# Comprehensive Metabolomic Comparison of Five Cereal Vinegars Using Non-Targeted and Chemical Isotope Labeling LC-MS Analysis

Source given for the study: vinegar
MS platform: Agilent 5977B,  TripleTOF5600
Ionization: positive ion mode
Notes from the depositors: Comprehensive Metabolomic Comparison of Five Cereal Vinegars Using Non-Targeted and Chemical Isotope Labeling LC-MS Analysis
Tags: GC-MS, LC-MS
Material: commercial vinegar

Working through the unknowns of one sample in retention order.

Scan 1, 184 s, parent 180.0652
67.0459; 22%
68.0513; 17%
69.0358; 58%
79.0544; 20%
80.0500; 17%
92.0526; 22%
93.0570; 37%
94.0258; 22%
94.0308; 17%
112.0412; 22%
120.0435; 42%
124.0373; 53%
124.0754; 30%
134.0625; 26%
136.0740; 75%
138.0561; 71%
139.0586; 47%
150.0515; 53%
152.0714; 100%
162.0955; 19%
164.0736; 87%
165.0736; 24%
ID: The ion is C9H10NO3+. Another ion of the same compound would help confirm this.

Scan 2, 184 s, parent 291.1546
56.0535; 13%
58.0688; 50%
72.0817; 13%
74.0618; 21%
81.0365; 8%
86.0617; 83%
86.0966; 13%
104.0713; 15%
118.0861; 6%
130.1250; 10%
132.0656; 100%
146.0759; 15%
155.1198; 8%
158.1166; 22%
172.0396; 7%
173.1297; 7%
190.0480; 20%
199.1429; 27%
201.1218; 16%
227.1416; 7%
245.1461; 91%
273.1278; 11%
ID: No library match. No confident formula. Fragments with one fitting formula: 132.0656 C5H10NO3+, 118.0861 C5H12NO2+, 104.0713 C4H10NO2+, 86.0966 C5H12N+, 72.0817 C4H10N+.

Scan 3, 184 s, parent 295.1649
70.0633; 7%
86.0971; 100% <C5H12N+>
91.0554; 11% <C7H7+>
118.0644; 4% <C8H8N+ (loss of C7H15NO4)>
119.0515; 11%
120.0830; 9%
121.0861; 5% <C5H13O3+ (loss of C10H10N2O)>
123.0453; 9% <C7H7O2+ (loss of C8H16N2O2)>
123.0669; 5%
136.0739; 33%
147.0439; 5% <C9H7O2+ (loss of C6H16N2O2)>
150.0788; 39%
165.0565; 45%
178.0972; 8%
182.0821; 34% <C9H12NO3+ (loss of C6H11NO)>
205.1348; 7% <C12H17N2O+ (loss of C3H6O3)>
249.1248; 5% <C13H17N2O3+ (loss of C2H6O)>
249.1512; 5%
259.1096; 6%
277.1231; 6%
277.1534; 4% <C15H21N2O3+ (loss of H2O)>
295.1635; 29% <precursor>
ID: Tentatively H-Leu-Tyr-OH, CC(C)CC(N)C(=O)NC(Cc1ccc(O)cc1)C(=O)O or a related isomer (C15H22N2O4, [M+H]+).
Chance of each structure for C15H22N2O4 [M+H]+: H-Leu-Tyr-OH, CC(C)CC(N)C(=O)NC(Cc1ccc(O)cc1)C(=O)O, p=0.54; Ile-Tyr, CCC(C)C(N)C(=O)NC(Cc1ccc(O)cc1)C(=O)O, p=0.09; something else, p=0.37

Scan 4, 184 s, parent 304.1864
55.0567; 21%
60.0450; 21% <C2H6NO+>
72.0819; 100% <C4H10N+>
86.0970; 6% <C5H12N+>
88.0407; 4%
114.0865; 8%
118.0859; 24% <C5H12NO2+ (loss of C8H14N2O3)>
131.0485; 3%
145.0563; 4%
159.1119; 69% <C7H15N2O2+ (loss of C6H11NO3)>
163.0789; 5%
169.0990; 5%
173.0564; 3%
177.0488; 5%
187.1059; 46%
205.1160; 83%
216.0649; 3%
218.0774; 4%
242.0763; 6%
258.1369; 5%
260.1364; 7%
286.1650; 8%
ID: Best ion formula, uncertain: C13H26N3O5+. Another ion of the same compound would help confirm this.

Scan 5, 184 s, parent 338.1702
74.0616; 12%
93.0705; 8% <C7H9+>
103.0536; 11% <C8H7+>
117.0554; 6% <C5H9O3+>
120.0798; 100% <C8H10N+>
158.0954; 7% <C11H12N+ (loss of C5H12N2O5)>
169.0754; 6% <C11H9N2+ (loss of C5H15NO5)>
176.1072; 38% <C11H14NO+ (loss of C5H10N2O4)>
186.0948; 10%
190.0615; 5% <C9H8N3O2+ (loss of C7H16O3)>
191.1028; 22% <C7H15N2O4+ (loss of C9H9NO)>
192.0620; 4% <C5H10N3O5+ (loss of C11H14)>
193.0965; 6% <C10H13N2O2+ (loss of C6H11NO3)>
203.1207; 8%
213.0771; 7% <C10H13O5+ (loss of C6H11N3)>
221.1325; 20%
231.0980; 6% <C9H15N2O5+ (loss of C7H9N)>
235.1079; 13% <C12H15N2O3+ (loss of C4H9NO2)>
249.1201; 11%
320.1130; 6%
320.1523; 10%
338.1653; 14%
ID: Best ion formula, uncertain: C16H24N3O5+.
Chance of each structure for C16H23N3O5 [M+H]+: Thr-Phe-Ala, CC(NC(=O)C(Cc1ccccc1)NC(=O)C(N)C(C)O)C(=O)O, p=0.19; Phe-Thr-Ala, CC(NC(=O)C(NC(=O)C(N)Cc1ccccc1)C(C)O)C(=O)O, p=0.08; Ala-Phe-Thr, CC(N)C(=O)NC(Cc1ccccc1)C(=O)NC(C(=O)O)C(C)O, p=0.07; Phe-Ala-Thr, CC(NC(=O)C(N)Cc1ccccc1)C(=O)NC(C(=O)O)C(C)O, p=0.03; something else, p=0.63

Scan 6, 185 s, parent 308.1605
70.0665; 4%
77.0402; 2%
91.0536; 4%
93.0694; 3%
103.0513; 3%
118.0654; 3%
120.0816; 100% <C8H10N+ (loss of C7H12N2O4)>
161.0872; 3%
162.0613; 4%
172.0803; 4%
176.0675; 10% <C5H10N3O4+ (loss of C10H12)>
188.0720; 6% <C11H10NO2+ (loss of C4H12N2O2)>
191.1186; 20% <C11H15N2O+ (loss of C4H7NO3)>
211.1026; 3%
216.1455; 6%
219.1157; 4%
236.0734; 3%
248.1300; 3%
262.0796; 6%
262.1811; 4%
290.1295; 4%
290.1505; 4% <C15H20N3O3+ (loss of H2O)>
ID: Likely formula C15H21N3O4 ([M+H]+, ion C15H22N3O4+).
Chance of each structure for C15H21N3O4 [M+H]+: Phe-Ala-Ala, CC(NC(=O)C(C)NC(=O)C(N)Cc1ccccc1)C(=O)O, p=0.19; H-Ala-Phe-Ala-OH, CC(N)C(=O)NC(Cc1ccccc1)C(=O)NC(C)C(=O)O, p=0.15; something else, p=0.66

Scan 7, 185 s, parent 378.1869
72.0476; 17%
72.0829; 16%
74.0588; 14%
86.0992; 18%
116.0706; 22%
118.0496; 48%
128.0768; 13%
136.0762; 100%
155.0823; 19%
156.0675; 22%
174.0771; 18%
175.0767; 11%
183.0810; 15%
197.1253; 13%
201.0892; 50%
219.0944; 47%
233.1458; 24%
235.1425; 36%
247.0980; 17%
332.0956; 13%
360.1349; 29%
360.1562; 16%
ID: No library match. No confident formula. Fragments with one fitting formula: 118.0496 C4H8NO3+, 116.0706 C5H10NO2+, 74.0588 C3H8NO+.

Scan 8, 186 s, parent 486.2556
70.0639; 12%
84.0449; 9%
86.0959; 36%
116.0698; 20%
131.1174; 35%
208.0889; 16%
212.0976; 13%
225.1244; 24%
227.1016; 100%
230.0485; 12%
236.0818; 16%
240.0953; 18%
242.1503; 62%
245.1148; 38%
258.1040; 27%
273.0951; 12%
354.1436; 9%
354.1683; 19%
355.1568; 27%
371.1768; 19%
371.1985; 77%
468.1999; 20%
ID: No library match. No confident formula. Fragments with one fitting formula: 116.0698 C5H10NO2+, 86.0959 C5H12N+, 84.0449 C4H6NO+, 70.0639 C4H8N+. Commonly read as 86.0959 (leucine or isoleucine immonium), though other structures fit.
